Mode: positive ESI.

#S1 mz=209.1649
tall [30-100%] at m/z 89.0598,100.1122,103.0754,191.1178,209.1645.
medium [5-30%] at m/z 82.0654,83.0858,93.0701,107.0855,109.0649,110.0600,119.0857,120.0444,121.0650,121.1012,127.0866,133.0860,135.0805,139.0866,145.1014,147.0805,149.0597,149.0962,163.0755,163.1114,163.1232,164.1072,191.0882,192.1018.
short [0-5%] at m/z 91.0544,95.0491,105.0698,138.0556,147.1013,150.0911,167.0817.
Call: Ion formula C12H21N2O+; adduct and structure open. A better scan would help confirm this. RT 164 s.

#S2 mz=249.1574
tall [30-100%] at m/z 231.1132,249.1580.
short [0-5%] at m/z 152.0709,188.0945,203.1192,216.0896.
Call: Ion formula C12H22N2NaO2+; adduct and structure open. This ion alone may not settle the call. RT 171 s.

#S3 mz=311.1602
tall [30-100%] at m/z 179.1182 [C10H15N2O+],293.1132,311.1611 [C15H23N2O5+ (precursor)].
medium [5-30%] at m/z 124.0759 [C7H10NO+],138.0551 [C7H8NO2+],204.1020 [C12H14NO2+],247.1075 [C13H15N2O3+],248.0916 [C13H14NO4+],248.1277 [C14H18NO3+],249.1241 [C13H17N2O3+],249.1601 [C14H21N2O2+],265.1183 [C13H17N2O4+],266.1026 [C13H16NO5+],275.1019,275.1384 [C15H19N2O3+],276.0871,293.1496 [C15H21N2O4+],294.0981,294.1354.
short [0-5%] at m/z 86.0966 [C5H12N+],110.0603 [C6H8NO+],133.1013 [C10H13+],136.0757 [C8H10NO+],159.0807 [C11H11O+],161.0961 [C11H13O+],173.0962 [C12H13O+],175.0754 [C11H11O2+],176.1072 [C11H14NO+],177.0906 [C11H13O2+],187.0752 [C12H11O2+],201.0905 [C13H13O2+],220.0973 [C12H14NO3+],222.1125 [C12H16NO3+],232.0967 [C13H14NO3+],250.1072 [C13H16NO4+],251.1052.
Call: Ion formula probably C15H23N2O5+. RT 158 s.

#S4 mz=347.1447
tall [30-100%] at m/z 138.0551 [C7H8NO2+].
medium [5-30%] at m/z 96.0445 [C5H6NO+],126.0551 [C6H8NO2+],144.0657 [C6H10NO3+],168.0657 [C8H10NO3+],186.0762 [C8H12NO4+].
short [0-5%] at m/z 84.0446,98.0601 [C5H8NO+],109.0285,116.0706,162.0765 [C6H12NO4+].
Call: [M+H-H2O]+ of C14H24N2O9; best candidate, uncertain: (NAM)-A, CC(=O)NC1C(O)OC(CO)C(O)C1OC(C)C(=O)NC(C)C(=O)O. Class: Organooxygen compounds. RT 154 s.
Possible structures for C14H24N2O9 [M+H-H2O]+ (probability): (NAM)-A, CC(=O)NC1C(O)OC(CO)C(O)C1OC(C)C(=O)NC(C)C(=O)O, p=0.51; none of these, p=0.49

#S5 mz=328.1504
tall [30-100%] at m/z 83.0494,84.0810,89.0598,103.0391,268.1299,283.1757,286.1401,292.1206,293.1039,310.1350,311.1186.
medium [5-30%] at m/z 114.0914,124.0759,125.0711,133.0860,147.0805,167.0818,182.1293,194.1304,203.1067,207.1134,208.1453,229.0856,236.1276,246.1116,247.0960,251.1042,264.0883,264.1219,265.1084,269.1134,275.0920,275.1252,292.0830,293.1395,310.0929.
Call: Mass differences fit C2H2O to 286.1401, C2H4O2 to 268.1299, C8H13NO5 to 125.0711. Fragments with one fitting formula: 167.0818 C8H11N2O2+, 133.0860 C6H13O3+, 125.0711 C6H9N2O+, 124.0759 C7H10NO+, 114.0914 C6H12NO+, 103.0391 C4H7O3+, 89.0598 C4H9O2+, 84.0810 C5H10N+, 83.0494 C5H7O+. RT 158 s.

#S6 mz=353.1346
tall [30-100%] at m/z 335.1232 [C16H19N2O6+],353.1341 [C16H21N2O7+ (precursor)].
medium [5-30%] at m/z 110.0604 [C6H8NO+],124.0758 [C7H10NO+],136.0760 [C8H10NO+],138.0914 [C8H12NO+],157.1014 [C12H13+],159.0805 [C11H11O+],164.0704 [C9H10NO2+],173.0961 [C12H13O+],175.0752 [C11H11O2+],178.0865 [C10H12NO2+],187.0749 [C12H11O2+],187.1119 [C13H15O+],199.1126 [C14H15O+],201.0907 [C13H13O2+],203.1059 [C13H15O2+],215.1062 [C14H15O2+],229.0851 [C14H13O3+],243.0998,246.1130 [C14H16NO3+],261.1182,271.1000,272.0921 [C15H14NO4+],275.0999,289.1158 [C12H19NO7+•],290.1031 [C15H16NO5+],291.1336 [C15H19N2O4+],293.1119,307.1277,308.1151,317.1110,318.0988,335.1609,336.1097,336.1497.
Call: Ion formula probably C16H21N2O7+. A better scan would help confirm this. RT 164 s.

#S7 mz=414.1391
tall [30-100%] at m/z 333.0978 [C17H17O7+],351.1092,361.0920 [C18H17O8+],361.1294,379.1041,379.1407,397.1115.
medium [5-30%] at m/z 95.0493 [C6H7O+],97.0288 [C5H5O2+],111.0441 [C6H7O2+],201.0913 [C13H13O2+],227.1075 [C15H15O2+],229.0858 [C14H13O3+],241.0860 [C15H13O3+],243.1021 [C15H15O3+],245.0812 [C14H13O4+],255.1015 [C16H15O3+],259.0970 [C15H15O4+],269.0830,269.1155,271.0972 [C16H15O4+],273.0778,273.1111,287.0918 [C16H15O5+],287.1281 [C17H19O4+],297.1125,305.1026 [C16H17O6+],315.0871 [C17H15O6+],315.1232,333.1347,343.0826 [C18H15O7+],343.1178,378.1213,396.1278 [C18H22NO9+],397.1573,414.1415 [C18H24NO10+ (precursor)].
Call: Ion formula C18H24NO10+; adduct and structure open. RT 143 s.

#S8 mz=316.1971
tall [30-100%] at m/z 87.0442 [C4H7O2+].
medium [5-30%] at m/z 131.0705 [C6H11O3+],175.0967,281.1025.
short [0-5%] at m/z 89.0599,114.0915,157.0865,235.0967,253.1064,263.0917,263.1497 [C12H23O6+],299.1136.
Call: Ion formula probably C12H30NO8+. RT 157 s.

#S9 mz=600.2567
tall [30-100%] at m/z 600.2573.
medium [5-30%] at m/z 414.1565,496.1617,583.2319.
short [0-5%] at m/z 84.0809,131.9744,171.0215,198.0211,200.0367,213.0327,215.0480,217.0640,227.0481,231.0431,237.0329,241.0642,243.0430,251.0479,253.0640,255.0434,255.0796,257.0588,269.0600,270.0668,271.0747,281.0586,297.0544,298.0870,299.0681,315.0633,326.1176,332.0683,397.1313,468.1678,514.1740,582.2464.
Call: Mass differences fit H2O to 582.2464. Fragments with one fitting formula: 84.0809 C5H10N+. RT 147 s.

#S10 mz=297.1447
tall [30-100%] at m/z 233.1299,279.1338 [C14H19N2O4+],297.1454 [C14H21N2O5+ (precursor)].
medium [5-30%] at m/z 87.0442 [C4H7O2+],89.0598 [C4H9O2+],103.0390 [C4H7O3+],105.0700 [C8H9+],110.0601 [C6H8NO+],119.0856 [C9H11+],124.0760 [C7H10NO+],125.0598 [C7H9O2+],135.0804 [C9H11O+],138.0913 [C8H12NO+],145.1016 [C11H13+],147.0806 [C10H11O+],150.0910 [C9H12NO+],152.0708 [C8H10NO2+],159.0806 [C11H11O+],161.0961 [C11H13O+],163.0756 [C10H11O2+],173.0962 [C12H13O+],187.0757 [C12H11O2+],187.1118 [C13H15O+],188.1071 [C12H14NO+],190.0860 [C11H12NO2+],190.1227 [C12H16NO+],191.1054,216.1022 [C13H14NO2+],234.1127 [C13H16NO3+],251.1027 [C12H15N2O4+],251.1394 [C13H19N2O3+],252.1234 [C13H18NO4+],261.1222,262.1080 [C14H16NO4+],279.0976,280.1166.
Call: Ion formula C14H21N2O5+; adduct and structure open. RT 163 s.

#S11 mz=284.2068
tall [30-100%] at m/z 89.0599 [C4H9O2+],103.0391 [C4H7O3+],133.0861 [C6H13O3+],239.1495 [C10H23O6+].
medium [5-30%] at m/z 87.0443 [C4H7O2+],99.0443 [C5H7O2+],103.0755 [C5H11O2+],147.0656 [C6H11O4+],151.0965 [C6H15O4+],177.1124,191.0919,220.0968,221.1023,222.1122,224.0906,238.1068,248.0910,248.1288,249.0737,249.0941,266.1037,266.1408,266.1765,267.1340.
short [0-5%] at m/z 111.0440,117.0547,119.0701 [C5H11O3+],124.0758,176.1069,177.0911,178.0851,192.1010,194.1169,195.1237 [C8H19O5+],206.0810,267.1054.
Call: C12H30NO6+; most likely C12H26O6 as [M+NH4]+. No structure assigned. RT 145 s.

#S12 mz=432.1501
tall [30-100%] at m/z 243.1019 [C15H15O3+],259.0973 [C15H15O4+],287.0918 [C16H15O5+],305.1022 [C16H17O6+],315.0865 [C17H15O6+],315.1233,333.0970 [C17H17O7+],333.1342,351.1079 [C17H19O8+],361.0915 [C18H17O8+],361.1289,369.1187 [C17H21O9+],379.1028 [C18H19O9+],379.1406,397.1117.
medium [5-30%] at m/z 114.0913,173.0962 [C12H13O+],175.0752 [C11H11O2+],189.0905 [C12H13O2+],201.0909 [C13H13O2+],215.1069 [C14H15O2+],217.0864 [C13H13O3+],229.0869 [C14H13O3+],245.0811,245.1177 [C15H17O3+],273.1111,277.1074 [C15H17O5+],287.1278 [C17H19O4+],289.1075 [C16H17O5+],291.0866 [C15H15O6+],323.1131 [C16H19O7+],337.0923 [C16H17O8+],343.1183,351.1444,397.1498,415.1216.
Call: Ion formula C18H26NO11+; adduct and structure open. RT 157 s.

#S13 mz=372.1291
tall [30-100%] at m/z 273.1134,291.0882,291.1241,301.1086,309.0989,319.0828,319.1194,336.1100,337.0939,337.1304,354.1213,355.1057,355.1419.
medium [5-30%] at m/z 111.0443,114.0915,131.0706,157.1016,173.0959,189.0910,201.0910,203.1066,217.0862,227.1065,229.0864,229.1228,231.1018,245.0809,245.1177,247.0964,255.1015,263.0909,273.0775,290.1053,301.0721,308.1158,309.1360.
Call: Ion formula probably C16H22NO9+. This ion alone may not settle the call. RT 151 s.

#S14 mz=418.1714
tall [30-100%] at m/z 111.0441 [C6H7O2+],129.0547 [C6H9O3+],201.1122 [C10H17O4+].
medium [5-30%] at m/z 83.0493 [C5H7O+],101.0598 [C5H9O2+],147.0653 [C6H11O4+],183.1017 [C10H15O3+],255.1596 [C14H23O4+],301.1071 [C17H17O5+],319.0812 [C16H15O7+],319.1179 [C17H19O6+],329.1609 [C16H25O7+],337.0915 [C16H17O8+],337.1285 [C17H21O7+],347.1128 [C18H19O7+],355.1022 [C16H19O9+],365.0858,365.1237 [C18H21O8+],383.0966,383.1346 [C18H23O9+],401.2176.
short [0-5%] at m/z 114.0916,231.1011,245.0814,247.0966,273.0760,273.1123,275.0913,277.1069,291.0865,291.1226,305.1020,309.0968,311.1504,347.0751,401.0992.
Call: C18H28NO10+; most likely C18H24O10 as [M+NH4]+. No structure assigned. A better scan would help confirm this. RT 160 s.

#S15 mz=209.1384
tall [30-100%] at m/z 89.0598 [C4H9O2+],100.1122,103.0754 [C5H11O2+].
medium [5-30%] at m/z 82.0653,83.0857 [C6H11+],110.0601,120.0445,127.0867,133.0860 [C6H13O3+],139.0866,164.1073.
short [0-5%] at m/z 84.0809,119.0855,121.0858,128.0707,135.0807,138.0552,147.1016 [C7H15O3+],149.0964,163.0752,163.1119,165.1133,191.1182,192.1019.
Call: [M+H]+ of C9H20O5; best candidate, uncertain: COCCOCCOCCOCCO. RT 170 s.
Possible structures for C9H20O5 [M+H]+ (probability): COCCOCCOCCOCCO, p=0.57; none of these, p=0.43

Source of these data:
Source given for the study: environmental samples
MS platform: Q Exactive
Study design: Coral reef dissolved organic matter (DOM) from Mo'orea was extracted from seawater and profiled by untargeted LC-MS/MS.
Setting: coral reef, Mo'orea
Material: seawater DOM (PPL extract)
Method: Q Exactive LC-MS/MS, PPL extract
Title: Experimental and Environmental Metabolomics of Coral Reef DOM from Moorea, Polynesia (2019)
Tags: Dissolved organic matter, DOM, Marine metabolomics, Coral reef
